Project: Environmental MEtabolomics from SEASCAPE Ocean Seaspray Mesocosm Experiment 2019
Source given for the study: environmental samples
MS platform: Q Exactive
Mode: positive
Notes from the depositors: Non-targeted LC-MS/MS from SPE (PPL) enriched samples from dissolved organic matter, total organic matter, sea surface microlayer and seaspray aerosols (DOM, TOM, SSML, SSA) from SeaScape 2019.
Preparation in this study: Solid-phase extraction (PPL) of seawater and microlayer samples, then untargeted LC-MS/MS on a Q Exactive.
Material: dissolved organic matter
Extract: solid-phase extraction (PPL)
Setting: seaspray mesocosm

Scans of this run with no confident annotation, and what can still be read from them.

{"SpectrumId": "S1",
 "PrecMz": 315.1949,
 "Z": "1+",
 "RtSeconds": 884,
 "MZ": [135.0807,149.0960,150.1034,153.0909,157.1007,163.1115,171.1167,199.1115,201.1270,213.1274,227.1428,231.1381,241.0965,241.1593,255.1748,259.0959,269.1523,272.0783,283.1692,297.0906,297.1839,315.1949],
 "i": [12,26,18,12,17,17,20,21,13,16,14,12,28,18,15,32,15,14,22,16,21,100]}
The ion is C20H27O3+. (p = 1.00).
Peak assignments: 135.0807 C9H11O+ | 149.0960 C10H13O+ | 150.1034 C10H14O+• | 153.0909 C9H13O2+ | 157.1007 C12H13+ | 163.1115 C11H15O+ | 171.1167 C13H15+ | 199.1115 C14H15O+ | 201.1270 C14H17O+ | 213.1274 C15H17O+ | 227.1428 C16H19O+ | 231.1381 C15H19O2+ | 255.1748 C18H23O+ | 269.1523 C18H21O2+ | 283.1692 C19H23O2+ | 297.1839 C20H25O2+ | 315.1949 C20H27O3+ (precursor)
Possible structures for C20H26O3 [M+H]+ (probability): 0.14 4-Oxoretinoic acid, CC(C=CC1=C(C)C(=O)CCC1(C)C)=CC=CC(C)=CC(=O)O | 0.86 something else

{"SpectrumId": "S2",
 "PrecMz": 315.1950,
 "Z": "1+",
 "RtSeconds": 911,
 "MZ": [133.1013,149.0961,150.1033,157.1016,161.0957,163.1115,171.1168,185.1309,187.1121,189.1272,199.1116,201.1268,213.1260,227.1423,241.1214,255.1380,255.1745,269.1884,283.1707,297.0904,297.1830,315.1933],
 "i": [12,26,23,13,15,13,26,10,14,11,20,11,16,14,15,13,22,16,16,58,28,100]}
The ion is C20H27O3+. (p = 1.00).
Peak assignments: 133.1013 C10H13+ | 149.0961 C10H13O+ | 150.1033 C10H14O+• | 157.1016 C12H13+ | 161.0957 C11H13O+ | 163.1115 C11H15O+ | 171.1168 C13H15+ | 187.1121 C13H15O+ | 189.1272 C13H17O+ | 199.1116 C14H15O+ | 201.1268 C14H17O+ | 213.1260 C15H17O+ | 227.1423 C16H19O+ | 241.1214 C16H17O2+ | 255.1380 C17H19O2+ | 255.1745 C18H23O+ | 315.1933 C20H27O3+ (precursor)

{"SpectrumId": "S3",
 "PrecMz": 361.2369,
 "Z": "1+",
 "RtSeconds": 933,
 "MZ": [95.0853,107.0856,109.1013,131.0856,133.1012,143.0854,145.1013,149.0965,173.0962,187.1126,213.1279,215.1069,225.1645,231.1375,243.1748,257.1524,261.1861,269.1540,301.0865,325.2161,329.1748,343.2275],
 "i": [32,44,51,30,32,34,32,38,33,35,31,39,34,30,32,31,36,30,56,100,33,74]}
Likely formula C22H32O4 ([M+H]+, ion C22H33O4+). (p = 0.84).
Peak assignments: 95.0853 C7H11+ | 107.0856 C8H11+ | 109.1013 C8H13+ | 131.0856 C10H11+ | 133.1012 C10H13+ | 143.0854 C11H11+ | 145.1013 C11H13+ | 149.0965 C10H13O+ | 173.0962 C12H13O+ | 213.1279 C15H17O+ | 215.1069 C14H15O2+ | 231.1375 C15H19O2+ | 243.1748 C17H23O+ | 257.1524 C17H21O2+ | 325.2161 C22H29O2+

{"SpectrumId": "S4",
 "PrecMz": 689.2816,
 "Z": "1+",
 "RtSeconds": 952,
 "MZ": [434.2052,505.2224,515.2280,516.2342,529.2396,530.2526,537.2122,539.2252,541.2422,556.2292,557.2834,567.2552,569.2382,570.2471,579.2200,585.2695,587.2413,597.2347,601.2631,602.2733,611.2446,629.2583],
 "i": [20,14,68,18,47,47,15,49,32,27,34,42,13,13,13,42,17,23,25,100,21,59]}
Likely formula C36H40N4O10 ([M+H]+, ion C36H41N4O10+). (p = 0.70).
Peak assignments: 434.2052 C22H30N2O7+• | 529.2396 C27H35N3O8+• | 530.2526 C32H36NO6+ | 567.2552 C30H37N3O8+• | 570.2471 C34H36NO7+ | 601.2631 C33H37N4O7+ | 602.2733 C35H40NO8+ | 611.2446 C31H37N3O10+• | 629.2583 C34H37N4O8+

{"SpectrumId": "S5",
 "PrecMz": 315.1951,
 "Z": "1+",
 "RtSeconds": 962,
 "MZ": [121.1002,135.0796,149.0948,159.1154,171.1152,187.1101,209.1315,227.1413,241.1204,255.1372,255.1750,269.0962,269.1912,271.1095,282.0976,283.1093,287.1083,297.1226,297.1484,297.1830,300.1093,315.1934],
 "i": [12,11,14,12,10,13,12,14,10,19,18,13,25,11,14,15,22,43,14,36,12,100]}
The ion is C20H27O3+.

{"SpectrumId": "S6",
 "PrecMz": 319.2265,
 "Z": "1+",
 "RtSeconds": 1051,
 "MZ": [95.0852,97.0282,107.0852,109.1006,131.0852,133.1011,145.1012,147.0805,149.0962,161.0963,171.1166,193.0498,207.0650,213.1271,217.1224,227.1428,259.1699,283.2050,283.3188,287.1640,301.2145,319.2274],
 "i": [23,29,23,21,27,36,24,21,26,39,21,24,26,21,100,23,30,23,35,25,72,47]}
Likely formula C20H30O3 ([M+H]+, ion C20H31O3+). (p = 0.85).
Peak assignments: 95.0852 C7H11+ | 97.0282 C5H5O2+ | 107.0852 C8H11+ | 109.1006 C8H13+ | 131.0852 C10H11+ | 133.1011 C10H13+ | 145.1012 C11H13+ | 147.0805 C10H11O+ | 149.0962 C10H13O+ | 161.0963 C11H13O+ | 171.1166 C13H15+ | 217.1224 C14H17O2+ | 283.2050 C20H27O+ | 319.2274 C20H31O3+ (precursor)

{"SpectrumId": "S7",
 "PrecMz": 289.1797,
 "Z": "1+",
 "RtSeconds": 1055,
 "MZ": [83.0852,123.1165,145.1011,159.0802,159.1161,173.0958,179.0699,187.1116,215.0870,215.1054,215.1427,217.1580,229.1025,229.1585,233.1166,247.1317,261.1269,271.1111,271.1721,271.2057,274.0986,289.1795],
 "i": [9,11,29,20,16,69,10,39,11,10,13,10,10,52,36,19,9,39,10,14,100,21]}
The ion is C18H25O3+. (p = 0.99).
Peak assignments: 83.0852 C6H11+ | 123.1165 C9H15+ | 145.1011 C11H13+ | 159.0802 C11H11O+ | 159.1161 C12H15+ | 173.0958 C12H13O+ | 179.0699 C10H11O3+ | 187.1116 C13H15O+ | 215.1054 C14H15O2+ | 215.1427 C15H19O+ | 217.1580 C15H21O+ | 229.1585 C16H21O+ | 233.1166 C14H17O3+ | 247.1317 C15H19O3+ | 289.1795 C18H25O3+ (precursor)

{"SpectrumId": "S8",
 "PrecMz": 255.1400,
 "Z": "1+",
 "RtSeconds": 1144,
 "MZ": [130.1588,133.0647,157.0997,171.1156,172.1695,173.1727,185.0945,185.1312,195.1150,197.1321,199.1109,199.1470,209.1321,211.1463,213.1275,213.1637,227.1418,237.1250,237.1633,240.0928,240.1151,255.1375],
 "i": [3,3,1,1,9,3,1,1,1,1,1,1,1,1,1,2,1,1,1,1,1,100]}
Ion formula probably C17H19O2+.

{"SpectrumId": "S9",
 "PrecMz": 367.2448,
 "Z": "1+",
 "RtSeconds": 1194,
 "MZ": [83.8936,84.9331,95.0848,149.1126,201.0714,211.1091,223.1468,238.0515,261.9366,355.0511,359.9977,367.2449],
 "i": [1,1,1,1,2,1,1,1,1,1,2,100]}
Ion formula probably C19H36NaO5+. Another ion of the same compound would help confirm this.

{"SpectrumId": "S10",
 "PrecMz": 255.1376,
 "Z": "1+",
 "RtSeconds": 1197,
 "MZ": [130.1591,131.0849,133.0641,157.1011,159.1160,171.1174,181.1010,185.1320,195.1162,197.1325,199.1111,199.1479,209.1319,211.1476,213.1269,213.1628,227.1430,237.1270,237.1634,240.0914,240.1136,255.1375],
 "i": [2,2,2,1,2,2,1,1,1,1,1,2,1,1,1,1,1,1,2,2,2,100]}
The ion is C17H19O2+. (p = 0.99).
Peak assignments: 131.0849 C10H11+ | 133.0641 C9H9O+ | 157.1011 C12H13+ | 159.1160 C12H15+ | 171.1174 C13H15+ | 181.1010 C14H13+ | 185.1320 C14H17+ | 195.1162 C15H15+ | 197.1325 C15H17+ | 199.1111 C14H15O+ | 199.1479 C15H19+ | 209.1319 C16H17+ | 211.1476 C16H19+ | 213.1269 C15H17O+ | 227.1430 C16H19O+ | 237.1270 C17H17O+ | 240.1136 C16H16O2+• | 255.1375 C17H19O2+ (precursor)
